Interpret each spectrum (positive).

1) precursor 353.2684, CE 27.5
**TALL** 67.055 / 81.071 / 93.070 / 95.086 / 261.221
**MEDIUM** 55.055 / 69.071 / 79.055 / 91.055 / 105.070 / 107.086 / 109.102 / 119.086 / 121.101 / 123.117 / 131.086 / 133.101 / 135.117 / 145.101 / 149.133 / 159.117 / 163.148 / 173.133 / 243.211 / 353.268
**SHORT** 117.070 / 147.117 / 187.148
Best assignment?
Tentatively the lipid MG 18:3 (C21H36O4, [M+H]+).
Fragment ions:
- 55.055 = C4H7+
- 67.055 = C5H7+
- 69.071 = C5H9+
- 79.055 = C6H7+
- 81.071 = C6H9+
- 91.055 = C7H7+
- 93.070 = C7H9+
- 95.086 = C7H11+
- 105.070 = C8H9+
- 107.086 = C8H11+
- 109.102 = C8H13+
- 117.070 = C9H9+
- 119.086 = C9H11+
- 121.101 = C9H13+
- 123.117 = C9H15+
- 131.086 = C10H11+
- 133.101 = C10H13+
- 135.117 = C10H15+
- 145.101 = C11H13+
- 147.117 = C11H15+
- 149.133 = C11H17+
- 159.117 = C12H15+ (C9H22O4 lost)
- 163.148 = C12H19+ (C9H18O4 lost)
- 173.133 = C13H17+ (C8H20O4 lost)
- 187.148 = C14H19+ (C7H18O4 lost)
- 243.211 = C18H27+ (C3H10O4 lost)
- 261.221 = C18H29O+ (C3H8O3 lost)
- 353.268 = precursor

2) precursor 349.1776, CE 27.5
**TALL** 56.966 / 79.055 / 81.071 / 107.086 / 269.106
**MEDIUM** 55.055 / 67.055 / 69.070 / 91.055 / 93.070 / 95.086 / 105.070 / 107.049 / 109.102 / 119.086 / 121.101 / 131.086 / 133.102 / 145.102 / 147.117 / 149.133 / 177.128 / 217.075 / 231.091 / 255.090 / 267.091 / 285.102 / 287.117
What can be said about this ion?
Likely formula C18H30O4 ([M+K]+, ion C18H30KO4+).
Fragment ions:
- 55.055 = C4H7+
- 67.055 = C5H7+
- 69.070 = C5H9+
- 79.055 = C6H7+
- 81.071 = C6H9+
- 91.055 = C7H7+
- 93.070 = C7H9+
- 95.086 = C7H11+
- 105.070 = C8H9+
- 107.049 = C7H7O+
- 107.086 = C8H11+
- 109.102 = C8H13+
- 119.086 = C9H11+
- 121.101 = C9H13+
- 131.086 = C10H11+
- 133.102 = C10H13+
- 145.102 = C11H13+
- 147.117 = C11H15+
- 149.133 = C11H17+
- 177.128 = C12H17O+ (C6H13KO3 lost)

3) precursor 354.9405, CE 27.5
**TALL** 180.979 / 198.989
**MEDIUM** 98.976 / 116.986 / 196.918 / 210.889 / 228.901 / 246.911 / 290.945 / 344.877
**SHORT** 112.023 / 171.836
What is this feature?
Likely inorganic or metal-containing ion.

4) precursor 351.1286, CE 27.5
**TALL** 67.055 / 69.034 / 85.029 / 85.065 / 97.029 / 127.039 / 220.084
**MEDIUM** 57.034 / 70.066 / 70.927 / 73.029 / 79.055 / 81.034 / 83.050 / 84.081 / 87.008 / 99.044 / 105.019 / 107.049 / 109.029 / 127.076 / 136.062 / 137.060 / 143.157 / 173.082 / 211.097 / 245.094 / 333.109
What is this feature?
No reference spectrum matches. No formula scored well. Small ions: 137.060 C8H9O2+, 136.062 C5H6N5+, 127.076 C7H11O2+, 127.039 C6H7O3+, 105.019 C3H5O4+, 99.044 C5H7O2+, 97.029 C5H5O2+, 87.008 C3H3O3+, 85.065 C5H9O+, 85.029 C4H5O2+, 84.081 C5H10N+, 83.050 C5H7O+, 81.034 C5H5O+, 73.029 C3H5O2+. Often a marker: 136.062 (protonated adenine), 84.081 (lysine or pipecolate immonium); isomers are possible.

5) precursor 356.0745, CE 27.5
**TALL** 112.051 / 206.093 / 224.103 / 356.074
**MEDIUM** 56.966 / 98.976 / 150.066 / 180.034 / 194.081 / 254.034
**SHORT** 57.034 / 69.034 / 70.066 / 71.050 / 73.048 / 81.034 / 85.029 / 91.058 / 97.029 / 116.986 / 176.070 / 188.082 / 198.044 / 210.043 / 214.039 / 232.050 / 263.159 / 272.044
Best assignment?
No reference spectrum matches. No formula scored well. Small ions: 112.051 C4H6N3O+, 97.029 C5H5O2+, 85.029 C4H5O2+.

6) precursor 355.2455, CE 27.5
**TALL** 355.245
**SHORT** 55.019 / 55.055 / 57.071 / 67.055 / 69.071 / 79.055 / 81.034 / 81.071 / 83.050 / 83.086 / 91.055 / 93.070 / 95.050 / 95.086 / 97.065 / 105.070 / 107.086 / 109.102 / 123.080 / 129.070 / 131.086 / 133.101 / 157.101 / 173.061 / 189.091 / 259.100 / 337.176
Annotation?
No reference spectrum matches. No formula scored well. Small ions: 157.101 C12H13+, 133.101 C10H13+, 131.086 C10H11+, 129.070 C10H9+, 123.080 C8H11O+, 109.102 C8H13+, 107.086 C8H11+, 105.070 C8H9+, 97.065 C6H9O+, 95.086 C7H11+, 95.050 C6H7O+, 93.070 C7H9+, 91.055 C7H7+, 83.086 C6H11+, 83.050 C5H7O+, 81.071 C6H9+, 81.034 C5H5O+, 79.055 C6H7+, 69.071 C5H9+, 67.055 C5H7+.

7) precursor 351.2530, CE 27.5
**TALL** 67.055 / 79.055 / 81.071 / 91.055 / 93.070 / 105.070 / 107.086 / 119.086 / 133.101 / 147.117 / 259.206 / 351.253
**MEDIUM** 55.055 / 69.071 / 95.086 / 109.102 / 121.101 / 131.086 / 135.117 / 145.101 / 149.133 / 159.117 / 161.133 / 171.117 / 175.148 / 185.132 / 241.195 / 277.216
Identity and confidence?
Likely formula C21H34O4 ([M+H]+, ion C21H35O4+).
Fragment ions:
- 55.055 = C4H7+
- 67.055 = C5H7+
- 69.071 = C5H9+
- 79.055 = C6H7+
- 81.071 = C6H9+
- 91.055 = C7H7+
- 93.070 = C7H9+
- 95.086 = C7H11+
- 105.070 = C8H9+
- 107.086 = C8H11+
- 109.102 = C8H13+
- 119.086 = C9H11+
- 121.101 = C9H13+
- 131.086 = C10H11+
- 133.101 = C10H13+
- 135.117 = C10H15+
- 145.101 = C11H13+
- 147.117 = C11H15+
- 149.133 = C11H17+
- 159.117 = C12H15+ (C9H20O4 lost)
- 161.133 = C12H17+ (C9H18O4 lost)
- 171.117 = C13H15+ (C8H20O4 lost)
- 175.148 = C13H19+ (C8H16O4 lost)
- 185.132 = C14H17+ (C7H18O4 lost)
- 241.195 = C18H25+ (C3H10O4 lost)
- 259.206 = C18H27O+ (C3H8O3 lost)
- 277.216 = C18H29O2+ (C3H6O2 lost)
- 351.253 = precursor

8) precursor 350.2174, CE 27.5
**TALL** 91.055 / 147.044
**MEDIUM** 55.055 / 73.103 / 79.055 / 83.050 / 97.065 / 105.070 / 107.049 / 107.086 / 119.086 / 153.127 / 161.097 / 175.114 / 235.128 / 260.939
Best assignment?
Tentative composition C16H32NO7+.
Fragment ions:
- 55.055 = C4H7+
- 79.055 = C6H7+
- 83.050 = C5H7O+
- 91.055 = C7H7+
- 97.065 = C6H9O+
- 105.070 = C8H9+
- 107.049 = C7H7O+
- 107.086 = C8H11+
- 119.086 = C9H11+
- 147.044 = C9H7O2+
- 153.127 = C10H17O+ (C6H15NO6 lost)
- 161.097 = C11H13O+ (C5H19NO6 lost)

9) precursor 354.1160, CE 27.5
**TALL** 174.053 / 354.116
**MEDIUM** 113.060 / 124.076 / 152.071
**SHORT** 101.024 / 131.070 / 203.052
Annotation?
Likely formula C14H21NO8 ([M+Na]+, ion C14H21NNaO8+).
Candidates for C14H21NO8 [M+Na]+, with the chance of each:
- 0.20 Pyridoxine + O-Hex, Cc1ncc(COC2OC(CO)C(O)C(O)C2O)c(CO)c1O
- 0.06 Cc1ncc(COC2(CO)OC(CO)C(O)C2O)c(CO)c1O
- 0.74 not listed
Fragment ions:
- 101.024 = C4H5O3+
- 113.060 = C6H9O2+
- 124.076 = C7H10NO+
- 131.070 = C6H11O3+
- 152.071 = C8H10NO2+
- 174.053 = C8H9NNaO2+ (C6H12O6 lost)
- 203.052 = C6H12NaO6+ (C8H9NO2 lost)
- 354.116 = precursor

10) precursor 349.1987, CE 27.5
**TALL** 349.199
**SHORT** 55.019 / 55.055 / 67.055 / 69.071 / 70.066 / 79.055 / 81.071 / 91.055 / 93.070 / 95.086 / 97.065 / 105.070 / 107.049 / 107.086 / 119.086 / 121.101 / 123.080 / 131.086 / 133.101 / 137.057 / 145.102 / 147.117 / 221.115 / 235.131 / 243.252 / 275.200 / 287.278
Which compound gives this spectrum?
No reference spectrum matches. No formula scored well. Small ions: 145.102 C11H13+, 133.101 C10H13+, 131.086 C10H11+, 123.080 C8H11O+, 121.101 C9H13+, 119.086 C9H11+, 107.086 C8H11+, 107.049 C7H7O+, 105.070 C8H9+, 97.065 C6H9O+, 95.086 C7H11+, 93.070 C7H9+, 91.055 C7H7+, 70.066 C4H8N+. Often a marker: 91.055 (benzyl or tropylium), 70.066 (proline immonium); isomers are possible.

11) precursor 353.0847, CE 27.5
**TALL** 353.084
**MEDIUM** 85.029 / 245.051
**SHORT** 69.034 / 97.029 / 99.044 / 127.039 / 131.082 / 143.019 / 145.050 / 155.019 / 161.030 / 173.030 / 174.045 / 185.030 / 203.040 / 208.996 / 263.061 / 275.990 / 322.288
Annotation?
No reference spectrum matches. Tentative formulas, best first: C9H22O12P+ (79% of fragment height). Small ions: 131.082 C5H11N2O2+, 127.039 C6H7O3+, 99.044 C5H7O2+, 97.029 C5H5O2+, 85.029 C4H5O2+, 69.034 C4H5O+.

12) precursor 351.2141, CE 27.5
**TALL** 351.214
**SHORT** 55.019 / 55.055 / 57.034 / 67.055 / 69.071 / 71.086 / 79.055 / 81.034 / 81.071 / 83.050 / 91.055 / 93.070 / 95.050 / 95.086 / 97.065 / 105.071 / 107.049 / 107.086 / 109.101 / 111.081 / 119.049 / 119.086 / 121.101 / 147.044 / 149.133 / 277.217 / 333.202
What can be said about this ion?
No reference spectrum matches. Tentative formulas, best first: C18H32NaO5+ (78% of fragment height). Small ions: 149.133 C11H17+, 121.101 C9H13+, 119.086 C9H11+, 111.081 C7H11O+, 109.101 C8H13+, 107.086 C8H11+, 107.049 C7H7O+, 105.071 C8H9+, 97.065 C6H9O+, 95.086 C7H11+, 95.050 C6H7O+, 93.070 C7H9+, 91.055 C7H7+, 83.050 C5H7O+, 81.071 C6H9+, 81.034 C5H5O+, 79.055 C6H7+, 67.055 C5H7+. Often a marker: 91.055 (benzyl or tropylium); isomers are possible.

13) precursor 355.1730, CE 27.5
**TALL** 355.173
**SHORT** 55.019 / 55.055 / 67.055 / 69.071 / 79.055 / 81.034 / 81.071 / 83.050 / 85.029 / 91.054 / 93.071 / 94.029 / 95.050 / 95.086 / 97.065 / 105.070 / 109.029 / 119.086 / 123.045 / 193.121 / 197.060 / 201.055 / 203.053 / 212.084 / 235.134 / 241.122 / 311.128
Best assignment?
Likely formula C16H28O7 ([M+Na]+, ion C16H28NaO7+).
Fragment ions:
- 55.019 = C3H3O+
- 55.055 = C4H7+
- 67.055 = C5H7+
- 69.071 = C5H9+
- 79.055 = C6H7+
- 81.034 = C5H5O+
- 81.071 = C6H9+
- 83.050 = C5H7O+
- 85.029 = C4H5O2+
- 91.054 = C7H7+
- 93.071 = C7H9+
- 95.050 = C6H7O+
- 95.086 = C7H11+
- 97.065 = C6H9O+
- 105.070 = C8H9+
- 109.029 = C6H5O2+
- 119.086 = C9H11+
- 123.045 = C7H7O2+
- 193.121 = C10H18NaO2+ (C6H10O5 lost)
- 203.053 = C6H12NaO6+ (C10H16O lost)
- 235.134 = C14H19O3+ (C2H9NaO4 lost)
- 355.173 = precursor

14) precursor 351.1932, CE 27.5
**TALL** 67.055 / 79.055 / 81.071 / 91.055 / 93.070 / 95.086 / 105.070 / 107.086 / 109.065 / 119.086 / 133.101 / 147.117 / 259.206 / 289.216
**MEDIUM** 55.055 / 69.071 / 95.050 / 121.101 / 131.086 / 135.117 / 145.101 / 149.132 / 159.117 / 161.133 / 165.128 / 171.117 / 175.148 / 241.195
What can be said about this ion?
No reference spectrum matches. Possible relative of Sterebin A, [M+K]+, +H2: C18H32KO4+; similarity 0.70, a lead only. Tentative formulas, best first: C21H28NaO3+ (90% of fragment height). Small ions: 171.117 C13H15+, 165.128 C11H17O+, 161.133 C12H17+, 159.117 C12H15+, 149.132 C11H17+, 147.117 C11H15+, 145.101 C11H13+, 135.117 C10H15+, 133.101 C10H13+, 131.086 C10H11+, 121.101 C9H13+, 119.086 C9H11+, 109.065 C7H9O+, 107.086 C8H11+, 105.070 C8H9+, 95.086 C7H11+, 95.050 C6H7O+, 93.070 C7H9+, 91.055 C7H7+, 81.071 C6H9+, 79.055 C6H7+. Often a marker: 91.055 (benzyl or tropylium); isomers are possible.

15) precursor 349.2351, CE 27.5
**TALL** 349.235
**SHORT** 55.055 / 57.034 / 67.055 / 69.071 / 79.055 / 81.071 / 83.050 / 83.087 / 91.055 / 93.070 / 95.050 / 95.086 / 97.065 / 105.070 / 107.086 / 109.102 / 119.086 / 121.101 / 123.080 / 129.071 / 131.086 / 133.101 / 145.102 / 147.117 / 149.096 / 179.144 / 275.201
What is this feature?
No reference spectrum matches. Tentative formulas, best first: C19H34NaO4+ (91% of fragment height). Small ions: 149.096 C10H13O+, 147.117 C11H15+, 145.102 C11H13+, 133.101 C10H13+, 131.086 C10H11+, 129.071 C10H9+, 123.080 C8H11O+, 121.101 C9H13+, 119.086 C9H11+, 109.102 C8H13+, 107.086 C8H11+, 105.070 C8H9+, 97.065 C6H9O+, 95.086 C7H11+, 95.050 C6H7O+, 93.070 C7H9+, 91.055 C7H7+, 83.050 C5H7O+, 81.071 C6H9+, 79.055 C6H7+, 67.055 C5H7+. Often a marker: 91.055 (benzyl or tropylium); isomers are possible.

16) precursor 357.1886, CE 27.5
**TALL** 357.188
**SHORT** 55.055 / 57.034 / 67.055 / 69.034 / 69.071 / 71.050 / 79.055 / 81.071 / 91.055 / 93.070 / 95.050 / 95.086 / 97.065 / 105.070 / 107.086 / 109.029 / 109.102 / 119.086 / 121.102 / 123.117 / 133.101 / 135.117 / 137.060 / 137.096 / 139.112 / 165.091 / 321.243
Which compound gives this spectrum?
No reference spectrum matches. Tentative formulas, best first: C22H29O2S+ (85% of fragment height); C16H30NaO7+ (85% of fragment height). Small ions: 139.112 C9H15O+, 137.096 C9H13O+, 135.117 C10H15+, 133.101 C10H13+, 123.117 C9H15+, 121.102 C9H13+, 119.086 C9H11+, 109.102 C8H13+, 109.029 C6H5O2+, 107.086 C8H11+, 105.070 C8H9+, 97.065 C6H9O+, 95.086 C7H11+, 95.050 C6H7O+, 93.070 C7H9+, 91.055 C7H7+, 81.071 C6H9+, 79.055 C6H7+, 71.050 C4H7O+, 69.071 C5H9+. Often a marker: 91.055 (benzyl or tropylium); isomers are possible.

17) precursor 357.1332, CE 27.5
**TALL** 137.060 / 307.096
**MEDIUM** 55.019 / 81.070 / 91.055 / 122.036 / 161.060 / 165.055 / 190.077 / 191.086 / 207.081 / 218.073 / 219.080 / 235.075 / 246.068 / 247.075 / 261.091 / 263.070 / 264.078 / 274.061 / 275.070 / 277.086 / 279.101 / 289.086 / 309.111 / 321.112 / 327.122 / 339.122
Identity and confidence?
Likely formula C20H20O6 ([M+H]+, ion C20H21O6+).
Candidates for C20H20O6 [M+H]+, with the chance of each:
- 0.43 Balanophonin, COc1cc(C2Oc3c(OC)cc(C=CC=O)cc3C2CO)ccc1O
- 0.04 COc1cc2c(cc1O)-c1c(OC)cc(C=CC=O)cc1C(CO)C2O
- 0.53 not listed
Fragment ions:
- 55.019 = C3H3O+
- 81.070 = C6H9+
- 91.055 = C7H7+
- 122.036 = C7H6O2+•
- 137.060 = C8H9O2+
- 161.060 = C10H9O2+ (C10H12O4 lost)
- 165.055 = C9H9O3+ (C11H12O3 lost)
- 190.077 = C15H10+•
- 191.086 = C15H11+ (C5H10O6 lost)
- 207.081 = C15H11O+ (C5H10O5 lost)
- 218.073 = C16H10O+•
- 219.080 = C16H11O+ (C4H10O5 lost)
- 235.075 = C16H11O2+ (C4H10O4 lost)
- 246.068 = C17H10O2+•
- 247.075 = C17H11O2+ (C3H10O4 lost)
- 261.091 = C18H13O2+ (C2H8O4 lost)
- 263.070 = C17H11O3+ (C3H10O3 lost)
- 264.078 = C17H12O3+•
- 277.086 = C18H13O3+ (C2H8O3 lost)
- 307.096 = C19H15O4+ (CH6O2 lost)
- 321.112 = C20H17O4+ (2 H2O lost)
- 327.122 = C19H19O5+ (CH2O lost)

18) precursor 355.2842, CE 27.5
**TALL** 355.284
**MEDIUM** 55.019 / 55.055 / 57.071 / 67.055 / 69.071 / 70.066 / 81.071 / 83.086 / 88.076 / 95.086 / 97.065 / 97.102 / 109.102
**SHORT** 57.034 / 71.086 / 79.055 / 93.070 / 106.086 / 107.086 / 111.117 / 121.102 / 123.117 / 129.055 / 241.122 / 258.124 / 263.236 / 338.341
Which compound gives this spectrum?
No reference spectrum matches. No formula scored well. Small ions: 129.055 C6H9O3+, 123.117 C9H15+, 121.102 C9H13+, 111.117 C8H15+, 109.102 C8H13+, 107.086 C8H11+, 106.086 C4H12NO2+, 97.102 C7H13+, 97.065 C6H9O+, 95.086 C7H11+, 93.070 C7H9+, 88.076 C4H10NO+, 83.086 C6H11+, 81.071 C6H9+, 79.055 C6H7+, 71.086 C5H11+.

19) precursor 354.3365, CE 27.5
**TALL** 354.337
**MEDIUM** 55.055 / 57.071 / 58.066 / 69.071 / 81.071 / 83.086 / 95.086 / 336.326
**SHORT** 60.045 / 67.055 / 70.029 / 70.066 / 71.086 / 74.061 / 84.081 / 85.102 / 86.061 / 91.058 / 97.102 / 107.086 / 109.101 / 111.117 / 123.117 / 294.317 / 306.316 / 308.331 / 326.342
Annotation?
Likely formula C22H43NO2 ([M+H]+, ion C22H44NO2+).
Fragment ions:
- 55.055 = C4H7+
- 57.071 = C4H9+
- 58.066 = C3H8N+
- 60.045 = C2H6NO+
- 67.055 = C5H7+
- 69.071 = C5H9+
- 70.029 = C3H4NO+
- 70.066 = C4H8N+
- 71.086 = C5H11+
- 74.061 = C3H8NO+
- 81.071 = C6H9+
- 83.086 = C6H11+
- 84.081 = C5H10N+
- 85.102 = C6H13+
- 86.061 = C4H8NO+
- 95.086 = C7H11+
- 97.102 = C7H13+
- 107.086 = C8H11+
- 109.101 = C8H13+
- 111.117 = C8H15+
- 123.117 = C9H15+
- 294.317 = C20H40N+ (C2H4O2 lost)
- 306.316 = C21H40N+ (CH4O2 lost)
- 308.331 = C21H42N+ (CH2O2 lost)
- 326.342 = C21H44NO+ (CO lost)
- 336.326 = C22H42NO+ (H2O lost)
- 354.337 = precursor

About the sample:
Species named by the depositors: Lygodium japonicum
Mass spectrometer: Q Exactive
Title: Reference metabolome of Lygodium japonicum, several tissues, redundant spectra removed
